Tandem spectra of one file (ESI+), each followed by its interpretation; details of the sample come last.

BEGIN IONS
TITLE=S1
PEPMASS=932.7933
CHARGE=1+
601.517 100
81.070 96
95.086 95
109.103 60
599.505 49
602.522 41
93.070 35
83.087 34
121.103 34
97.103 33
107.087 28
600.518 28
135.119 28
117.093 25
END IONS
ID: Ion formula probably C57H106NO8+. A better scan would help confirm this. tR 7.7 min.

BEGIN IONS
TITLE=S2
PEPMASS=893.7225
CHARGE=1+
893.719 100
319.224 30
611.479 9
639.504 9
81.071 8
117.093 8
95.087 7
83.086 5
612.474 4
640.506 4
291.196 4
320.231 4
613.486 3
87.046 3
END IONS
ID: By mass alone: 83.086 C6H11+. tR 7.5 min.

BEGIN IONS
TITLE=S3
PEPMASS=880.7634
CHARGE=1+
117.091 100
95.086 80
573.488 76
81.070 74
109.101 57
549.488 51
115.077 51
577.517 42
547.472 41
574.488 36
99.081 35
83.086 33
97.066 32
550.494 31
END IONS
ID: Fragments: 117.091 C6H13O2+, 109.101 C8H13+, 95.086 C7H11+, 81.070 C6H9+. Ion formula probably C53H102NO8+. Estimated probability 0.86. tR 7.5 min.

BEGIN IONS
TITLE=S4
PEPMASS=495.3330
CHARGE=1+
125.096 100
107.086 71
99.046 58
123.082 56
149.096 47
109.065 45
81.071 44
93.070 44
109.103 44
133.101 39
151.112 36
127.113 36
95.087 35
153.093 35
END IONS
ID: Fragments: 149.096 C10H13O+, 107.086 C8H11+. The ion is C28H47O7+. tR 4.3 min.

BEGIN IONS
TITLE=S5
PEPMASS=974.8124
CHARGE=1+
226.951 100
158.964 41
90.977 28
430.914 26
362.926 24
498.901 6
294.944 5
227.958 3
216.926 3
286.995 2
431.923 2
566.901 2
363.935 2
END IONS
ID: Probably not a sample metabolite as such: salt cluster ion, C14H10O24F6Na13+. Estimated probability 0.88. tR 7.8 min.

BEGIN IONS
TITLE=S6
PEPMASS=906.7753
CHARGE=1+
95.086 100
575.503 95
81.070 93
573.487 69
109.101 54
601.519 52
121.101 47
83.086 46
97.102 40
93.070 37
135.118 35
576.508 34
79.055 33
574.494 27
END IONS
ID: Main product ions: 575.503 C37H67O4+, 573.487 C37H65O4+, 95.086 C7H11+, 81.070 C6H9+. Ion formula probably C55H104NO8+. Estimated probability 0.54. tR 7.6 min.

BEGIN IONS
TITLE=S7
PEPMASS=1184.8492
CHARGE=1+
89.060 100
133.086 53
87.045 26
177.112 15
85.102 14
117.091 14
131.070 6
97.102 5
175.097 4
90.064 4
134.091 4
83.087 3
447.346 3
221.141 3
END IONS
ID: Fragment formulas: 133.086 C6H13O3+, 89.060 C4H9O2+, 87.045 C4H7O2+. C58H122NO22+; most likely C58H118O22 as [M+NH4]+. No structure assigned. Estimated probability 0.75. tR 5.9 min.
Structure candidates for C58H118O22 [M+NH4]+, most likely first: CCCCCCCCCCCCCCCCOCCOCCOCCOCCOCCOCCOCCOCCOCCOCCOCCOCCOCCOCCOCCOCCOCCOCCOCCOCCOCCO 0.21; other 0.79

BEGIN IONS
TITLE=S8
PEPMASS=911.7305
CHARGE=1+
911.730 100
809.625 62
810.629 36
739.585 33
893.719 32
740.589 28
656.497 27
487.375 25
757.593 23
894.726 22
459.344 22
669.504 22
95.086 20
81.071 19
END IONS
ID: Ion formula probably C55H100NaO8+. tR 7.6 min.

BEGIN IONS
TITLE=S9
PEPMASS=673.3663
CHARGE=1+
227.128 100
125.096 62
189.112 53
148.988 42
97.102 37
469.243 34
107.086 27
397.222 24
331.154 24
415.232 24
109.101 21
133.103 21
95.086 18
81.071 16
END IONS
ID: By mass alone: 109.101 C8H13+, 107.086 C8H11+, 97.102 C7H13+, 95.086 C7H11+, 81.071 C6H9+. tR 4.9 min.

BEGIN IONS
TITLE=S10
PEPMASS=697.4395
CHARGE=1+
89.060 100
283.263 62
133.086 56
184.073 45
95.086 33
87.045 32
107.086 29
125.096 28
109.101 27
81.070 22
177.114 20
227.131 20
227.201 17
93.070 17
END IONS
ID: By mass alone: 133.086 C6H13O3+, 107.086 C8H11+, 95.086 C7H11+, 89.060 C4H9O2+, 87.045 C4H7O2+. Commonly read as 133.086 (polyethylene glycol unit), 89.060 (polyethylene glycol unit), though other structures fit. tR 5.4 min.

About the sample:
Listed for the study as a whole: Homo sapiens, environmental samples
Acquired on: Orbitrap (Q-Exactive)
Preparation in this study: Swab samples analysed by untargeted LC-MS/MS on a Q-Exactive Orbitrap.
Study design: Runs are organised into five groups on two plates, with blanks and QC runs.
Sample: material: swab
MassIVE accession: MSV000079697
